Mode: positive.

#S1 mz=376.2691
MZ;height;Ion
93.0703;999;C7H9+
91.0546;666;C7H7+
79.0548;566;C6H7+
67.0549;489;C5H7+
113.0964;444;C7H13O+
57.0343;440;C3H5O+
121.1011;423;C9H13+
105.0701;414;C8H9+
81.0704;397;C6H9+
241.1424;385;
85.1017;381;C6H13+
71.0861;370;C5H11+
119.0855;359;C9H11+
249.1843;337;C16H25O2+ (loss of C3H13NO4)
341.2311;337;
133.1011;331;C10H13+
95.0857;327;C7H11+
221.1896;321;
Result: Likely formula C19H34O6 ([M+NH4]+, ion C19H38NO6+). Estimated probability 0.80. CE 27.5.

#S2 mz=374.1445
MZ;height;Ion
177.0545;999;C10H9O3+ (loss of C6H15NO6)
145.0284;589;C9H5O2+
195.0651;305;C10H11O4+ (loss of C6H13NO5)
117.0338;203;C8H5O+
72.0815;168;
85.0288;167;C4H5O2+
149.0598;114;C9H9O2+
156.0401;79;
69.0342;71;C4H5O+
81.0340;54;C5H5O+
97.0290;53;C5H5O2+
163.0389;52;C9H7O3+
70.0657;49;
135.0439;47;C8H7O2+
89.0390;44;C7H5+
61.0291;28;
137.0598;25;
145.0493;25;
Result: [M+NH4]+ of C16H20O9; a weak lead is COc1cc(C=CC(=O)O)ccc1OC1OC(CO)C(O)C(O)C1O or something close to it. Estimated probability 0.60. CE 27.5.
Chance of each structure for C16H20O9 [M+NH4]+: COc1cc(C=CC(=O)O)ccc1OC1OC(CO)C(O)C(O)C1O: 0.60; Feruloyl Hexoside, COc1cc(C=CC(=O)OC2OC(CO)C(O)C(O)C2O)ccc1O: 0.12; something else: 0.28

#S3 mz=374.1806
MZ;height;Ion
291.1223;999;C16H19O5+ (loss of CH9NO3)
165.1272;784;C11H17O+
273.1116;688;C16H17O4+ (loss of CH11NO4)
175.1117;454;C12H15O+ (loss of C5H13NO7)
329.1589;429;C16H25O7+ (loss of CH3NO)
245.1163;334;
181.1222;327;C11H17O2+ (loss of C6H11NO6)
203.0700;272;C12H11O3+ (loss of C5H17NO5)
239.1277;236;C13H19O4+ (loss of C4H9NO4)
137.0596;197;C8H9O2+
187.0746;194;C12H11O2+ (loss of C5H17NO6)
95.0860;191;C7H11+
203.1060;183;C13H15O2+ (loss of C4H13NO6)
227.0699;181;C14H11O3+ (loss of C3H17NO5)
135.0803;178;C9H11O+
229.1218;176;C15H17O2+ (loss of C2H11NO6)
293.1381;176;C16H21O5+ (loss of CH7NO3)
147.0803;157;C10H11O+
Result: Best ion formula, uncertain: C17H28NO8+. Estimated probability 0.88. CE 27.5.

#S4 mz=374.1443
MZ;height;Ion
177.0544;999;C10H9O3+ (loss of C6H15NO6)
145.0284;630;C9H5O2+
195.0651;315;C10H11O4+ (loss of C6H13NO5)
85.0289;200;C4H5O2+
117.0337;191;C8H5O+
149.0595;116;C9H9O2+
69.0342;71;C4H5O+
97.0289;63;C5H5O2+
163.0388;56;C9H7O3+
89.0389;53;C7H5+
135.0436;40;C8H7O2+
127.0391;38;
147.0441;30;
61.0291;25;
57.0341;24;
145.0485;22;
91.0546;21;
137.0594;20;
Result: [M+NH4]+ of C16H20O9; a weak lead is COc1cc(C=CC(=O)O)ccc1OC1OC(CO)C(O)C(O)C1O or something close to it. Class: Organooxygen compounds. Estimated probability 0.61. CE 27.5.
Chance of each structure for C16H20O9 [M+NH4]+: COc1cc(C=CC(=O)O)ccc1OC1OC(CO)C(O)C(O)C1O: 0.61; Feruloyl Hexoside, COc1cc(C=CC(=O)OC2OC(CO)C(O)C(O)C2O)ccc1O: 0.12; something else: 0.27

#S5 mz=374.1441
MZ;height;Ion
177.0543;999;C10H9O3+ (loss of C6H15NO6)
145.0283;610;C9H5O2+
195.0650;293;C10H11O4+ (loss of C6H13NO5)
85.0289;222;C4H5O2+
117.0337;191;C8H5O+
149.0598;89;C9H9O2+
97.0288;65;C5H5O2+
69.0342;60;C4H5O+
89.0390;46;C7H5+
163.0391;45;C9H7O3+
135.0443;32;
127.0387;30;
145.0486;26;
61.0290;24;
91.0545;24;
81.0340;23;
109.0285;22;
147.0439;22;
Result: [M+NH4]+ of C16H20O9; a weak lead is COc1cc(C=CC(=O)O)ccc1OC1OC(CO)C(O)C(O)C1O or something close to it. Class: Organooxygen compounds. Estimated probability 0.61. CE 27.5.
Chance of each structure for C16H20O9 [M+NH4]+: COc1cc(C=CC(=O)O)ccc1OC1OC(CO)C(O)C(O)C1O: 0.61; Feruloyl Hexoside, COc1cc(C=CC(=O)OC2OC(CO)C(O)C(O)C2O)ccc1O: 0.12; something else: 0.27

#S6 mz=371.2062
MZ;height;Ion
95.0495;999;C6H7O+
153.0908;179;C9H13O2+
209.1533;172;C13H21O2+ (loss of C6H10O5)
99.0443;162;C5H7O2+
85.0289;122;C4H5O2+
69.0341;52;C4H5O+
71.0498;50;C4H7O+
133.1011;43;C10H13+
97.0286;42;C5H5O2+
93.0702;32;
173.1324;29;
67.0550;26;
81.0340;26;
137.0599;25;
107.0855;23;
109.1015;23;
61.0291;22;
191.1427;22;
Result: Likely formula C19H30O7 ([M+H]+, ion C19H31O7+). Estimated probability 0.85. CE 27.5.

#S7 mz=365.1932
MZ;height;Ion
365.1921;999;C18H30NaO6+ precursor
205.0833;699;C10H14NaO3+ (loss of C8H16O3)
97.0651;227;C6H9O+
233.1163;113;
234.1206;97;
137.0596;92;C8H9O2+
98.0683;69;
81.0702;56;C6H9+
67.0548;35;C5H7+
69.0707;35;C5H9+
79.0547;35;C6H7+
91.0545;34;C7H7+
347.1829;32;C18H28NaO5+ (loss of H2O)
121.0264;31;C5H6NaO2+
289.1764;27;
286.1518;24;
164.0799;23;
138.0633;21;
Result: Best ion formula, uncertain: C18H30NaO6+. Estimated probability 0.58. CE 27.5.

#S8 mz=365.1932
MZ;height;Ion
365.1931;999;C18H30NaO6+ precursor
97.0651;167;C6H9O+
137.0595;77;C8H9O2+
233.1180;64;
57.0342;63;C3H5O+
67.0549;59;C5H7+
79.0547;55;C6H7+
98.0685;54;
91.0546;51;C7H7+
95.0494;44;C6H7O+
69.0705;43;C5H9+
234.1205;43;
113.0599;41;C6H9O2+
81.0703;40;C6H9+
93.0702;39;C7H9+
303.1594;21;
105.0701;19;C8H9+
138.0630;19;
Result: Likely formula C18H30O6 ([M+Na]+, ion C18H30NaO6+). Estimated probability 0.79. CE 27.5.

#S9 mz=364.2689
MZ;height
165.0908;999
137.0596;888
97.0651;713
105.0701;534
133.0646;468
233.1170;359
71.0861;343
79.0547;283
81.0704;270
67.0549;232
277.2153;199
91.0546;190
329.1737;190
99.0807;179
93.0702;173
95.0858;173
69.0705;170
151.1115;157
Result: Candidate ion formulas, none certain: C18H38NO6+ (85% of fragment height). Top candidate: [M+NH4]+ of C18H34O6. Assuming C18H38NO6+: main product ions: 165.0908 C10H13O2+, 151.1115 C10H15O+, 137.0596 C8H9O2+, 133.0646 C9H9O+, 105.0701 C8H9+, 99.0807 C6H11O+, 97.0651 C6H9O+, 95.0858 C7H11+, 93.0702 C7H9+, 91.0546 C7H7+, 81.0704 C6H9+, 79.0547 C6H7+, 71.0861 C5H11+, 69.0705 C5H9+, 67.0549 C5H7+. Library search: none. CE 27.5.

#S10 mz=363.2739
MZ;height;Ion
327.2524;999;C19H35O4+ (loss of 2 H2O)
69.0706;748;C5H9+
95.0859;704;C7H11+
81.0704;670;C6H9+
55.0551;538;C4H7+
67.0550;478;C5H7+
83.0860;420;C6H11+
97.1015;315;C7H13+
93.0702;288;C7H9+
109.1015;283;C8H13+
135.1168;238;C10H15+
79.0548;228;C6H7+
91.0546;214;C7H7+
121.1013;212;C9H13+
133.1012;193;C10H13+
107.0859;191;C8H11+
119.0857;174;C9H11+
147.1168;150;C11H15+
Result: Likely the lipid MG 16:0;O2 (C19H38O6, [M+H]+). Estimated probability 0.80. CE 27.5.

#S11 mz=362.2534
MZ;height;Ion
81.0704;999;C6H9+
67.0549;969;C5H7+
95.0859;929;C7H11+
79.0547;698;C6H7+
69.0705;588;C5H9+
107.0858;560;C8H11+
93.0702;490;C7H9+
263.2000;468;C17H27O2+ (loss of CH9NO4)
91.0546;454;C7H7+
105.0702;402;C8H9+
309.2050;274;C18H29O4+ (loss of 2 H2O + NH3)
119.0855;271;C9H11+
55.0551;269;C4H7+
97.0651;251;C6H9O+
121.1012;245;C9H13+
291.1942;209;
109.1014;206;C8H13+
147.1169;205;C11H15+
Result: Likely formula C18H32O6 ([M+NH4]+, ion C18H36NO6+). Estimated probability 0.75. CE 27.5.

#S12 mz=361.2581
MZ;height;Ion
95.0859;999;C7H11+
81.0704;972;C6H9+
343.2474;963;C19H35O5+ (loss of H2O)
93.0702;804;C7H9+
67.0549;684;C5H7+
69.0705;683;C5H9+
251.2001;632;C16H27O2+ (loss of C3H10O4)
55.0550;542;C4H7+
121.1012;465;C9H13+
83.0860;441;C6H11+
109.1014;431;C8H13+
79.0548;426;C6H7+
325.2370;271;C19H33O4+ (loss of 2 H2O)
107.0857;257;C8H11+
97.0651;198;C6H9O+
233.1898;196;C16H25O+ (loss of C3H12O5)
269.2104;191;C16H29O3+ (loss of C3H8O3)
57.0343;184;C3H5O+
Result: Tentatively the lipid MG 16:1;O2 (C19H36O6, [M+H]+). Estimated probability 0.56. CE 27.5.

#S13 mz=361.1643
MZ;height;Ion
137.0596;999;C8H9O2+
161.0595;966;C10H9O2+
151.0753;486;C9H11O2+
189.0907;479;C12H13O2+ (loss of C8H12O4)
91.0546;294;C7H7+
161.0957;262;C11H13O+
207.1011;237;C12H15O3+ (loss of C8H10O3)
119.0492;221;C8H7O+
287.1269;216;C17H19O4+ (loss of C3H6O2)
163.0752;215;C10H11O2+ (loss of C10H14O4)
107.0495;214;C7H7O+
227.1064;185;C15H15O2+ (loss of C5H10O4)
195.0804;142;C14H11O+ (loss of C6H14O5)
313.1431;118;C19H21O4+ (loss of CH4O2)
175.0755;115;C11H11O2+ (loss of C9H14O4)
255.1011;110;C16H15O3+ (loss of C4H10O3)
129.0699;106;C10H9+
147.0442;101;C9H7O2+
Result: Likely formula C20H24O6 ([M+H]+, ion C20H25O6+). Estimated probability 0.90. CE 27.5.
Chance of each structure: Dihydrodehydrodiconiferyl alcohol, COc1cc(C2Oc3c(OC)cc(CCCO)cc3C2CO)ccc1O as [M+H]+: 0.23; COc1cc(C2Oc3c(OC)cc(C(O)C(C)O)cc3C2C)ccc1O as [M+H]+: 0.05; 4,7,9,9'-Tetrahydroxy-3,3'-dimethoxy-8-O-4'-neolignan, COc1cc(C(O)C(CO)Oc2ccc(CCCO)cc2OC)ccc1O as [M+H-H2O]+: 0.03; something else: 0.69

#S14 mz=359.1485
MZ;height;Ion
135.0440;999;C8H7O2+
285.1079;602;
161.0595;570;C10H9O2+ (loss of C10H14O4)
137.0594;562;C8H9O2+
149.0594;362;C9H9O2+
91.0546;331;C7H7+
267.0899;314;
163.0749;291;C10H11O2+ (loss of C10H12O4)
195.0803;262;C14H11O+ (loss of C6H12O5)
119.0492;260;C8H7O+
189.0907;236;C12H13O2+ (loss of C8H10O4)
283.0957;226;C17H15O4+ (loss of C3H8O2)
107.0494;218;C7H7O+
103.0545;209;C8H7+
151.0386;199;C8H7O3+
167.0851;180;C13H11+ (loss of C7H12O6)
175.0754;177;C11H11O2+ (loss of C9H12O4)
129.0701;176;C10H9+
Result: Likely formula C20H22O6 ([M+H]+, ion C20H23O6+). Estimated probability 0.84. CE 27.5.
Chance of each structure for C20H22O6 [M+H]+: COc1cc(CCCO)cc2c1OC(c1ccc3c(c1)OCO3)C2CO: 0.19; COc1cc2c(cc1CCCO)C(CO)C(c1ccc3c(c1)OCO3)O2: 0.05; COc1cc(C(O)C(C)O)cc2c1OC(c1ccc3c(c1)OCO3)C2C: 0.05; something else: 0.71

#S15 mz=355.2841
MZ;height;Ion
81.0704;999;C6H9+
67.0550;848;C5H7+
95.0859;788;C7H11+
55.0551;319;C4H7+
109.1015;319;C8H13+
69.0706;294;C5H9+
79.0548;292;C6H7+
93.0703;263;C7H9+
91.0546;217;C7H7+
263.2362;215;C18H31O+ (loss of C3H8O3)
83.0861;192;C6H11+
337.2740;170;C21H37O3+ (loss of H2O)
105.0702;166;C8H9+
121.1013;166;C9H13+
245.2262;162;C18H29+ (loss of C3H10O4)
133.1012;159;C10H13+
107.0858;158;C8H11+
57.0707;143;C4H9+
Result: Likely formula C21H38O4 ([M+H]+, ion C21H39O4+). Estimated probability 0.95. CE 27.5.

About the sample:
Organism listed for the study: Cycas revoluta
Instrument: Q Exactive
Project: Reference metabolome of Cycas revoluta, several tissues, redundant spectra removed
